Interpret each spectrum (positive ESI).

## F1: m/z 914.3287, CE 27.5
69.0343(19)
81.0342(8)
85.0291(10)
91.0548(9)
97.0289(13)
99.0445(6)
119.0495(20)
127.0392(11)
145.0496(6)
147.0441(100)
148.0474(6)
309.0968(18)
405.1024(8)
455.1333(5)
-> By mass alone: 127.0392 C6H7O3+, 99.0445 C5H7O2+, 97.0289 C5H5O2+, 91.0548 C7H7+, 85.0291 C4H5O2+, 81.0342 C5H5O+.

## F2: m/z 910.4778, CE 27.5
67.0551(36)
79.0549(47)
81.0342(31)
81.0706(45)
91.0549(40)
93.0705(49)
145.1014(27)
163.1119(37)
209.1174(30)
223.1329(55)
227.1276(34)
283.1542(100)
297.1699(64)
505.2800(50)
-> By mass alone: 163.1119 C11H15O+, 145.1014 C11H13+, 93.0705 C7H9+, 91.0549 C7H7+, 81.0706 C6H9+, 81.0342 C5H5O+, 79.0549 C6H7+. Possible markers: 91.0549 (benzyl or tropylium).

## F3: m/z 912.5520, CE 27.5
67.0551(17) [C5H7+]
71.0863(21) [C5H11+]
79.0549(17) [C6H7+]
81.0342(17) [C5H5O+]
81.0706(21) [C6H9+]
95.0861(21) [C7H11+]
163.1120(18) [C11H15O+]
265.1436(14) [C15H21O4+]
283.1543(15) [C15H23O5+]
313.2736(85) [C19H37O3+]
315.1803(25) [C16H27O6+]
503.3732(16)
521.3839(66) [C31H53O6+]
553.4099(100) [C32H57O7+]
-> Likely formula C44H78O18 ([M+NH4]+, ion C44H82NO18+). Confidence 0.81.

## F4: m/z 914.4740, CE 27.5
67.0551(16) [C5H7+]
79.0549(22) [C6H7+]
81.0341(15) [C5H5O+]
81.0706(18) [C6H9+]
91.0547(16) [C7H7+]
93.0704(24) [C7H9+]
107.0859(14) [C8H11+]
135.1169(13) [C10H15+]
145.1012(17) [C11H13+]
163.1118(26) [C11H15O+]
209.1172(26) [C12H17O3+]
227.1277(13) [C12H19O4+]
283.1539(100) [C15H23O5+]
491.2637(50) [C27H39O8+]
-> Tentative composition C45H72NO18+. Confidence 0.65.

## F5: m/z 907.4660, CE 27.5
67.0550(3) [C5H7+]
69.0343(4) [C4H5O+]
73.0292(5) [C3H5O2+]
81.0705(2) [C6H9+]
85.0291(7) [C4H5O2+]
91.0397(4) [C3H7O3+]
93.0704(3) [C7H9+]
97.0289(7) [C5H5O2+]
405.1372(5) [C15H26NaO11+]
467.1894(5) [C21H32NaO10+]
519.2935(3) [C27H44NaO8+]
629.2419(8) [C27H42NaO15+]
681.3473(5) [C33H54NaO13+]
907.4659(100) [precursor]
-> Likely formula C45H72O17 ([M+Na]+, ion C45H72NaO17+). Confidence 0.85.

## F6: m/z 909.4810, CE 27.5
67.0551(4) [C5H7+]
69.0343(5) [C4H5O+]
73.0292(5) [C3H5O2+]
81.0341(3) [C5H5O+]
81.0706(5) [C6H9+]
85.0291(8) [C4H5O2+]
91.0396(5) [C3H7O3+]
97.0289(8) [C5H5O2+]
405.1364(5)
467.1887(7) [C21H32NaO10+]
521.3093(3) [C27H46NaO8+]
629.2424(7) [C27H42NaO15+]
683.3604(4)
909.4807(100) [precursor]
-> Likely formula C45H74O17 ([M+Na]+, ion C45H74NaO17+). Confidence 0.74.

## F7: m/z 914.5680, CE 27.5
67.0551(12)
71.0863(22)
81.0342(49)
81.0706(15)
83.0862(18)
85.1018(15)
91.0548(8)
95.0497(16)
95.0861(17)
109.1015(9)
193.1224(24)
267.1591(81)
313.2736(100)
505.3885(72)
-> By mass alone: 109.1015 C8H13+, 95.0861 C7H11+, 95.0497 C6H7O+, 91.0548 C7H7+, 85.1018 C6H13+, 83.0862 C6H11+, 81.0706 C6H9+, 81.0342 C5H5O+.

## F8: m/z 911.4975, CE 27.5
67.0550(2) [C5H7+]
69.0343(3) [C4H5O+]
73.0292(4) [C3H5O2+]
81.0344(2) [C5H5O+]
81.0705(4) [C6H9+]
85.0290(6) [C4H5O2+]
91.0396(3) [C3H7O3+]
97.0289(6) [C5H5O2+]
405.1373(5) [C15H26NaO11+]
467.1890(6) [C21H32NaO10+]
523.3236(2)
629.2402(7)
685.3809(4)
911.4969(100) [precursor]
-> Likely formula C45H76O17 ([M+Na]+, ion C45H76NaO17+). Confidence 0.76.

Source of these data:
Source given for the study: Lygodium japonicum
Mass spectrometer: Q Exactive
Dataset: Reference metabolome of Lygodium japonicum, several tissues, redundant spectra removed
